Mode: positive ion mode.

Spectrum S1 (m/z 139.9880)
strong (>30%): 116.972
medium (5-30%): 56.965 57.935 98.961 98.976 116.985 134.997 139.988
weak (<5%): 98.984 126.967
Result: Reads as inorganic or metal-containing ion. Confidence 0.80. Elutes at 14.5 min.

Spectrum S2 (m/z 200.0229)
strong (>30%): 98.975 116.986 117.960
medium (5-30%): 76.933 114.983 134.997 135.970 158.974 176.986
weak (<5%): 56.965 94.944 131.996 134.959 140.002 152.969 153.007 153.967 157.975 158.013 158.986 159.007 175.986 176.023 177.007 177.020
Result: Reads as inorganic or metal-containing ion. Confidence 0.80. Elutes at 14.5 min.

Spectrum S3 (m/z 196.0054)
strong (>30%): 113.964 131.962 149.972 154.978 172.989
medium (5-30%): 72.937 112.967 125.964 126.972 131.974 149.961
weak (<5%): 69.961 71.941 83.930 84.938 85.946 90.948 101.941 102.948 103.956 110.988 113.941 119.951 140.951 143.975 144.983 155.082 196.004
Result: Reads as inorganic or metal-containing ion. Confidence 0.80. Elutes at 14.5 min.

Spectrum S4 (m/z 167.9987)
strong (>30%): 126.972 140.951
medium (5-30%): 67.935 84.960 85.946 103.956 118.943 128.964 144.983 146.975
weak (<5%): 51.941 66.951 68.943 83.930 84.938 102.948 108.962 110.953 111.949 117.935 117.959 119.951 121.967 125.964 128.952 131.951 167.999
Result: Reads as inorganic or metal-containing ion. Confidence 0.80. Elutes at 14.5 min.

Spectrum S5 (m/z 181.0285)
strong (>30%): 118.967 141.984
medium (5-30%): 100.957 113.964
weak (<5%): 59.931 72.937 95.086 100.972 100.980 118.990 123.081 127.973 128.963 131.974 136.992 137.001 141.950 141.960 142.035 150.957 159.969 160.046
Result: Reads as inorganic or metal-containing ion. Confidence 0.80. Elutes at 14.5 min.

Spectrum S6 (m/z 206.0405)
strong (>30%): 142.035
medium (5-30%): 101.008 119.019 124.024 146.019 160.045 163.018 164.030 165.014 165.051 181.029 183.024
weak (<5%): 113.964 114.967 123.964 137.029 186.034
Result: Candidate ion formulas, none certain: C5H8N3O6+ 0.10. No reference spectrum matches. Elutes at 14.5 min.

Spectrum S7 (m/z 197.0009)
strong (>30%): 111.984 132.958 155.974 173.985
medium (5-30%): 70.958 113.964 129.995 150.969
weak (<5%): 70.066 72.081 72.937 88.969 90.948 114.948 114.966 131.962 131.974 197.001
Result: Reads as inorganic or metal-containing ion. Confidence 0.80. Elutes at 14.7 min.

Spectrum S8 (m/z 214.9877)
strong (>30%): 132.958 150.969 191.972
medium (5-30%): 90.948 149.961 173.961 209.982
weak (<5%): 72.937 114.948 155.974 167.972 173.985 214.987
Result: Reads as inorganic or metal-containing ion. Confidence 0.80. Elutes at 14.9 min.

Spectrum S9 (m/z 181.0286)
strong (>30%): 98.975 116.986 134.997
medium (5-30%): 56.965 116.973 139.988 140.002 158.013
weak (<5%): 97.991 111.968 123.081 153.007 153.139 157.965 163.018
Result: Reads as inorganic or metal-containing ion. Confidence 0.80. Elutes at 15.0 min.

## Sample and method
Acquired on: Q Exactive
Sample: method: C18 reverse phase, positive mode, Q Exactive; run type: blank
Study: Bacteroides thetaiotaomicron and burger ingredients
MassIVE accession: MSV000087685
